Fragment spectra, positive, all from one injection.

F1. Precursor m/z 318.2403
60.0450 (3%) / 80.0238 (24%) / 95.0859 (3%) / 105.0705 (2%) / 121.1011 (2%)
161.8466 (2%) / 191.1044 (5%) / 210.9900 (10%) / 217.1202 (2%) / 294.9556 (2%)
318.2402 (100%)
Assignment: Fragments with one fitting formula: 105.0705 C8H9+, 95.0859 C7H11+, 60.0450 C2H6NO+. No formula scored well. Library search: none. Elutes at 345 s.

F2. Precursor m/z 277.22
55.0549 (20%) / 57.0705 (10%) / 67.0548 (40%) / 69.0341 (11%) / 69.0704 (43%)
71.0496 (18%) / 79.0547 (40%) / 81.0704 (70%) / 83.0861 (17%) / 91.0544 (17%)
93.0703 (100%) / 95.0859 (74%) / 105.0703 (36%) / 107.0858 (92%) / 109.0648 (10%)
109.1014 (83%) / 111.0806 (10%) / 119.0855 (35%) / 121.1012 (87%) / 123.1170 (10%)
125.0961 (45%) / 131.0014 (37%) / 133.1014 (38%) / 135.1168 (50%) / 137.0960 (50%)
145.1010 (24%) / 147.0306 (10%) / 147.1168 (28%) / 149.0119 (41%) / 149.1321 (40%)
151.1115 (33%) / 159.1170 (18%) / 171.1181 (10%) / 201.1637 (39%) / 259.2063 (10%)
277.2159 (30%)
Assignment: Fragments with one fitting formula: 71.0496 C4H7O+, 69.0704 C5H9+, 67.0548 C5H7+. No formula scored well. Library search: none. Elutes at 345 s.

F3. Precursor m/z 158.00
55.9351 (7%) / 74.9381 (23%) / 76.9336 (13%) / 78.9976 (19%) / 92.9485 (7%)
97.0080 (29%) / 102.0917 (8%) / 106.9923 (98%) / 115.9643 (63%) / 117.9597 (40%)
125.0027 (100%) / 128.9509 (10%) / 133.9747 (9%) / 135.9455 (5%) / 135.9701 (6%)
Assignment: Likely inorganic or metal-containing ion. A better scan would help confirm this. Confidence 0.78. Elutes at 344 s.

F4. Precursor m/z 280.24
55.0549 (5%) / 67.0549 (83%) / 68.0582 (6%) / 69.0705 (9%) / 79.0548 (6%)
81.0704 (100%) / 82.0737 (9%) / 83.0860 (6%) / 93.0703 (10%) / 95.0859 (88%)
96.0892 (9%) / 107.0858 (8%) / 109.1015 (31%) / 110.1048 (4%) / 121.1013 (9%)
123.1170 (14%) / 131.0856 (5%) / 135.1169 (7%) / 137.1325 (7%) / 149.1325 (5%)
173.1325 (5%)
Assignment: Fragments with one fitting formula: 149.1325 C11H17+, 137.1325 C10H17+, 123.1170 C9H15+, 109.1015 C8H13+, 107.0858 C8H11+, 95.0859 C7H11+, 93.0703 C7H9+, 83.0860 C6H11+, 81.0704 C6H9+, 79.0548 C6H7+, 69.0705 C5H9+. No formula scored well. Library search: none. Elutes at 343 s.

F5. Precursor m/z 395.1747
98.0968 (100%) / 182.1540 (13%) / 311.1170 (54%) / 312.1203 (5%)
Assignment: Fragments with one fitting formula: 98.0968 C6H12N+. No formula scored well. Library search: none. Elutes at 345 s.

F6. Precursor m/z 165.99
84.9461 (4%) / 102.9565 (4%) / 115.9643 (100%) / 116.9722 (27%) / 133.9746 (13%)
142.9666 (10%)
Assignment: Likely inorganic or metal-containing ion. Confidence 0.80. Elutes at 345 s.

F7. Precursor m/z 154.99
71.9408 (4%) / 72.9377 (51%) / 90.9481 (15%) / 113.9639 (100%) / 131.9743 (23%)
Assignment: Likely inorganic or metal-containing ion. Confidence 0.80. Elutes at 344 s.

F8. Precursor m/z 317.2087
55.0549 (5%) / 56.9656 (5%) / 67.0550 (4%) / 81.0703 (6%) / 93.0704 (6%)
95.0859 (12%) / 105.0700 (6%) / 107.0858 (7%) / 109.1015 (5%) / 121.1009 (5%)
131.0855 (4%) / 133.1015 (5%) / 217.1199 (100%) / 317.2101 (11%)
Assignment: Fragments with one fitting formula: 107.0858 C8H11+, 105.0700 C8H9+, 95.0859 C7H11+, 93.0704 C7H9+, 81.0703 C6H9+. No formula scored well. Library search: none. Elutes at 343 s.

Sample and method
Organism or sample type: Euphorbiaceae
Mass spectrometer: Q-Exactive Plus
Preparation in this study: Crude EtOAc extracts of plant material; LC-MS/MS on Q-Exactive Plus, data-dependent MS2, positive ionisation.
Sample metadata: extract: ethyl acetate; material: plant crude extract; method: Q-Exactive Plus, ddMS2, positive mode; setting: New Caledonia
Data set: New Caledonian Euphorbiaceae part2
Repository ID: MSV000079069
